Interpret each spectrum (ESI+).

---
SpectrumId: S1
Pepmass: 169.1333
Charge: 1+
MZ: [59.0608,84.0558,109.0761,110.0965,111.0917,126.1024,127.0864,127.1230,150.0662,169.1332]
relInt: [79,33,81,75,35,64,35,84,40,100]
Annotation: Likely formula C9H16N2O ([M+H]+, ion C9H17N2O+). RT = 491 s.
Peaks:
- m/z 169.1332 C9H17N2O+ (precursor)
- m/z 127.1230 C7H15N2+ (C2H2O lost)
- m/z 127.0864 C6H11N2O+ (C3H6 lost)
- m/z 111.0917 C6H11N2+ (C3H6O lost)
- m/z 110.0965 C7H12N+ (C2H5NO lost)
- m/z 109.0761 C6H9N2+ (C3H8O lost)
- m/z 59.0608 C2H7N2+

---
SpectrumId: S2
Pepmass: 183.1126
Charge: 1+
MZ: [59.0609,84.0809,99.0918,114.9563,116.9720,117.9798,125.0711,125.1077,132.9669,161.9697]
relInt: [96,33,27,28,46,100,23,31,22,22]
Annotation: Likely formula C9H14N2O2 ([M+H]+, ion C9H15N2O2+). This scan alone may not settle the call. RT = 491 s.
Peaks:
- m/z 125.1077 C7H13N2+ (C2H2O2 lost)
- m/z 125.0711 C6H9N2O+ (C3H6O lost)
- m/z 99.0918 C5H11N2+ (C4H4O2 lost)
- m/z 84.0809 C5H10N+ (C4H5NO2 lost)
- m/z 59.0609 C2H7N2+

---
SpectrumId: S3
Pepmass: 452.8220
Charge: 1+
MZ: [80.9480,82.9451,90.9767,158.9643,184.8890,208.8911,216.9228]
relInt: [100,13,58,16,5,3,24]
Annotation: Likely inorganic or metal-containing ion. RT = 491 s

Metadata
Source given for the study: environmental samples
Acquired on: Q Exactive
Preparation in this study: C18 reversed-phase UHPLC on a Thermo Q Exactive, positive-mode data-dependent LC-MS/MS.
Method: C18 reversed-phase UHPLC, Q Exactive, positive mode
Data set: EMP 500 Metabolomics
Keywords: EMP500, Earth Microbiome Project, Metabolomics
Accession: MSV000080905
